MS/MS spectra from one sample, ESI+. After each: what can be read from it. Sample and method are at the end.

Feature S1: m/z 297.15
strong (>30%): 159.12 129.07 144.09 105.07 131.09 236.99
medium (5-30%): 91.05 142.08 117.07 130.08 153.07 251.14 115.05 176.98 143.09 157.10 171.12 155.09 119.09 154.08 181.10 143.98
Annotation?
Best ion formula, uncertain: C19H21O3+. RT 2.8 min.

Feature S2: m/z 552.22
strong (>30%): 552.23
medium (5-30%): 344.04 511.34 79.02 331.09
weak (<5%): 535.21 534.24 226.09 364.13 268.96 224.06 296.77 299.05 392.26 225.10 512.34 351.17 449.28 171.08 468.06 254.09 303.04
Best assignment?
Best ion formula, uncertain: C28H35NNaO9+. This ion alone may not settle the call. RT 3.4 min.

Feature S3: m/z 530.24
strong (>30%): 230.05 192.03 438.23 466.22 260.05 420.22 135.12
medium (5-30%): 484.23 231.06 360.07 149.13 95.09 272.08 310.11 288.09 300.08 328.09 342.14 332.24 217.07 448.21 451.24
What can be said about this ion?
Best ion formula, uncertain: C28H36NO9+. RT 3.5 min.

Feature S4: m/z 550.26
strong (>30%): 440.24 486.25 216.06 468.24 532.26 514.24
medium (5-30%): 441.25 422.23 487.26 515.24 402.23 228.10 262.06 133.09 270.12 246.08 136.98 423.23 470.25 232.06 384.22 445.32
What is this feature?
Best ion formula, uncertain: C28H40NO10+. A better scan would help confirm this. RT 2.6 min.
Chance of each structure for C28H39NO10 [M+H]+: CC(O)C(O)C=CC=CC(=O)OC1C(O)C2=C(C(=O)N(C(CCC(=O)O)C(=O)O)C2)C2(C)CCCC(C)(C)C12 (35%); other (65%)

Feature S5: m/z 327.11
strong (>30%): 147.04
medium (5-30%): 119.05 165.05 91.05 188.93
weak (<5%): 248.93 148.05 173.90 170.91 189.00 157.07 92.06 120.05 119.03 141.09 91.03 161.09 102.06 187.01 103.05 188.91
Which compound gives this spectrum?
[M+H]+ of C15H18O8; probably Coumaroyl Hexoside, O=C(C=Cc1ccc(O)cc1)OC1OC(CO)C(O)C(O)C1O or a near isomer. Likely class: Cinnamic acids and derivatives. RT 1.9 min.
Chance of each structure for C15H18O8 [M+H]+: Coumaroyl Hexoside, O=C(C=Cc1ccc(O)cc1)OC1OC(CO)C(O)C(O)C1O (32%); O=C(O)C=Cc1ccc(OC2OC(CO)C(O)C(O)C2O)cc1 (7%); O=C(C=Cc1ccccc1O)OC1OC(CO)C(O)C(O)C1O (4%); O=C(C=Cc1ccc(O)cc1)OCC1OC(O)C(O)C(O)C1O (3%); O=c1ccc2c(o1)CC(OC1OC(CO)C(O)C(O)C1O)C=C2 (3%); other (51%)

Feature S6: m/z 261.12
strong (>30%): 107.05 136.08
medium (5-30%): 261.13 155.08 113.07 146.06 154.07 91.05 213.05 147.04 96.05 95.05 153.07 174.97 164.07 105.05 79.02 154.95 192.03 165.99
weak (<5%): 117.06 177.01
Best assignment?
[M+H]+ of C14H16N2O3; probably cyclo(tyrosyl-prolyl), O=C1NC(Cc2ccc(O)cc2)C(=O)N2CCCC12 or a near isomer. Likely class: Carboxylic acids and derivatives. RT 2.0 min.
Chance of each structure for C14H16N2O3 [M+H]+: cyclo(tyrosyl-prolyl), O=C1NC(Cc2ccc(O)cc2)C(=O)N2CCCC12 (82%); O=C1NC2CCCN(C2=O)C1Cc1ccc(O)cc1 (8%); other (10%)

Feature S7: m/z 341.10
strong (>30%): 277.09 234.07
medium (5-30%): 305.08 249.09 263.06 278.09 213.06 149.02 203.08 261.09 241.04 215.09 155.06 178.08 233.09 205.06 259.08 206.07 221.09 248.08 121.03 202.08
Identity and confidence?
Ion C19H17O6+, likely [M+H]+ of C19H16O6; structure open. RT 2.1 min.

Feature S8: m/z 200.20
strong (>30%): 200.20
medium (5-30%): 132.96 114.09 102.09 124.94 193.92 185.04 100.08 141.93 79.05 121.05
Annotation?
Best ion formula, uncertain: C12H26NO+. RT 3.8 min.

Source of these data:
MS platform: Maxis II HD Bruker q-TOF
Sample: run type: standard
Data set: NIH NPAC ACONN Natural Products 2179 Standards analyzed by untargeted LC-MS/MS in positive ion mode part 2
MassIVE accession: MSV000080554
